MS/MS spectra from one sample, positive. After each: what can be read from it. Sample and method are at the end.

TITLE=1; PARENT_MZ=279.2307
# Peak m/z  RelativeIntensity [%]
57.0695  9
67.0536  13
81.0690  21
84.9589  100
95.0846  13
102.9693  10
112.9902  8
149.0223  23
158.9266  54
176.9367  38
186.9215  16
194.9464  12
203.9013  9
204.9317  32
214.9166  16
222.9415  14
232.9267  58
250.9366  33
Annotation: Ion formula probably C18H31O2+. A better scan would help confirm this. Much of the strong signal is not assigned to this ion. It comes off at 1072 s.

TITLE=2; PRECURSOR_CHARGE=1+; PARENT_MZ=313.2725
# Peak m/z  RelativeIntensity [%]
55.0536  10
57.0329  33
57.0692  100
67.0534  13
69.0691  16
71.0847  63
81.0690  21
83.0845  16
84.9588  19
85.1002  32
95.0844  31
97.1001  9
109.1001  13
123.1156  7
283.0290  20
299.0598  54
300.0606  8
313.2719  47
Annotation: Tentatively the lipid MG 16:0 (C19H38O4, [M+H-H2O]+). It comes off at 1072 s.
Annotated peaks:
m/z 313.2719 C19H37O3+ precursor
m/z 123.1156 C9H15+
m/z 109.1001 C8H13+
m/z 97.1001 C7H13+
m/z 95.0844 C7H11+
m/z 85.1002 C6H13+
m/z 83.0845 C6H11+
m/z 81.0690 C6H9+
m/z 71.0847 C5H11+
m/z 69.0691 C5H9+
m/z 67.0534 C5H7+
m/z 57.0692 C4H9+
m/z 57.0329 C3H5O+
m/z 55.0536 C4H7+

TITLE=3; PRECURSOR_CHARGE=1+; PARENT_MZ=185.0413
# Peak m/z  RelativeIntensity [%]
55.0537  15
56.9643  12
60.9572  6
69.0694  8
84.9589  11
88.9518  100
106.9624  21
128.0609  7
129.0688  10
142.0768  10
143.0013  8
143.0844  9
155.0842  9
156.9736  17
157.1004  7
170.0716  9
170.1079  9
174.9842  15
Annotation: Ion formula probably C6H10NaO5+. The call may need more than this one scan. Much of the strong signal is not assigned to this ion. It comes off at 1073 s.

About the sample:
Sample origin: Homo sapiens
Instrument: Orbitrap Fusion Lumos
Sample metadata: extract: cold ethanol protein precipitation; material: plasma (NIST SRM 1950); method: C18 HSS T3, positive mode
Project: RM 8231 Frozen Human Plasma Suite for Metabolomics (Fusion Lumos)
